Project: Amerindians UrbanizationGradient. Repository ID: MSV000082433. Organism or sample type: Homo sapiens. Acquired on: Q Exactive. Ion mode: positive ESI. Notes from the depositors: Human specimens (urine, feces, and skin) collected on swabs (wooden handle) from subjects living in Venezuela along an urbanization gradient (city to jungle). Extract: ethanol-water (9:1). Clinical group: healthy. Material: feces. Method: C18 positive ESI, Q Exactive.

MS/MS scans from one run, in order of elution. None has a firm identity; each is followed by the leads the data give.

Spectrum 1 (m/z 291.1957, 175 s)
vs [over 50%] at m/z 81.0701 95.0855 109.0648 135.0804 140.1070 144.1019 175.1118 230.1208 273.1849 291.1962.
Neutral losses: H2O to 273.1849. Low-mass fragments fit 95.0855 C7H11+, 81.0701 C6H9+. No confident formula. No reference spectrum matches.

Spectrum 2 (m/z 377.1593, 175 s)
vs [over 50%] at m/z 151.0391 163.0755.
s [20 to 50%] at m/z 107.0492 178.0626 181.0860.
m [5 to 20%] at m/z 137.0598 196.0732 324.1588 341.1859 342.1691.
Likely formula C20H24O7 ([M+H]+, ion C20H25O7+). (p = 0.88).
Possible structures for C20H24O7 [M+H]+ (probability): COc1cc(C(=O)C(CO)Oc2ccc(CCCO)cc2OC)ccc1O (in silico): 0.14 | other: 0.86
Peaks: 324.1588: C17H24O6+• | 196.0732: C10H12O4+• | 181.0860: C10H13O3+ | 178.0626: C10H10O3+• | 163.0755: C10H11O2+ | 151.0391: C8H7O3+ | 137.0598: C8H9O2+ | 107.0492: C7H7O+

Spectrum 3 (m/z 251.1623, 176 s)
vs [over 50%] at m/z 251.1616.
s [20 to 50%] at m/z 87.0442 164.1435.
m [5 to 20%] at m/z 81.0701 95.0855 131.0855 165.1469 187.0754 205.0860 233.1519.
Neutral losses: H2O to 233.1519. Low-mass fragments fit 131.0855 C10H11+, 95.0855 C7H11+, 87.0442 C4H7O2+, 81.0701 C6H9+. No confident formula. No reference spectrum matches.

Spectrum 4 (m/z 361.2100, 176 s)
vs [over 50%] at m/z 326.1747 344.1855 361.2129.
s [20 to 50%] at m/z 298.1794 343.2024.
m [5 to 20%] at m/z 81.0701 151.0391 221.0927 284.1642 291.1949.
Likely formula C20H28N2O4 ([M+H]+, ion C20H29N2O4+). (p = 0.72).
Peaks: 361.2129: C20H29N2O4+ (precursor) | 344.1855: C20H26NO4+ loss of NH3 | 343.2024: C20H27N2O3+ loss of H2O | 326.1747: C20H24NO3+ loss of H2O + NH3 | 298.1794: C19H24NO2+ loss of CH5NO2 | 291.1949: C18H27O3+ loss of C2H2N2O | 284.1642: C18H22NO2+ loss of C2H7NO2 | 221.0927: C11H13N2O3+ | 151.0391: C8H7O3+ | 81.0701: C6H9+

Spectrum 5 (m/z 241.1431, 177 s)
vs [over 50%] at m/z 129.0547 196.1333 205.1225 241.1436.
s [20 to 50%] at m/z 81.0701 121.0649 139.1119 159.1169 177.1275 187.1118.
Likely formula C13H20O4 ([M+H]+, ion C13H21O4+). (p = 0.76).
Peaks: 241.1436: C13H21O4+ (precursor) | 205.1225: C13H17O2+ loss of 2 H2O | 187.1118: C13H15O+ loss of 3 H2O | 177.1275: C12H17O+ loss of CH2O2 + H2O | 159.1169: C12H15+ loss of CH6O4 | 139.1119: C9H15O+ | 129.0547: C6H9O3+ | 121.0649: C8H9O+ | 81.0701: C6H9+

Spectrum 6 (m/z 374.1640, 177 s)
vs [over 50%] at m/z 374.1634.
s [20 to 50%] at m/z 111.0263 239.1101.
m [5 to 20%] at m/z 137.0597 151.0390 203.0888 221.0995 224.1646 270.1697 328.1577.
Tentative composition C17H28NO6S+. This scan alone may not settle the call. (p = 0.80).
Peaks: 374.1634: C17H28NO6S+ (precursor) | 328.1577: C16H26NO4S+ loss of CH2O2 | 270.1697: C14H24NO4+ | 239.1101: C13H19O2S+ | 224.1646: C13H22NO2+ | 221.0995: C13H17OS+ | 203.0888: C13H15S+ | 151.0390: C8H7O3+ | 137.0597: C8H9O2+ | 111.0263: C6H7S+

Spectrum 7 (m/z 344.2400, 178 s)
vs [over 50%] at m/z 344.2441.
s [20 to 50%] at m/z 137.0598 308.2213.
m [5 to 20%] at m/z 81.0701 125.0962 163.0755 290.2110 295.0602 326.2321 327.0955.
Low-mass fragments fit 81.0701 C6H9+. No confident formula. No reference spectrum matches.

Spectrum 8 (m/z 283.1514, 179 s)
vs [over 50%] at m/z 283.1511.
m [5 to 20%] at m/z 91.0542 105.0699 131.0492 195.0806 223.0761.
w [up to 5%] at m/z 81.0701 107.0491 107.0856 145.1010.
Low-mass fragments fit 145.1010 C11H13+, 107.0856 C8H11+, 105.0699 C8H9+, 91.0542 C7H7+, 81.0701 C6H9+. No confident formula. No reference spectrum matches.
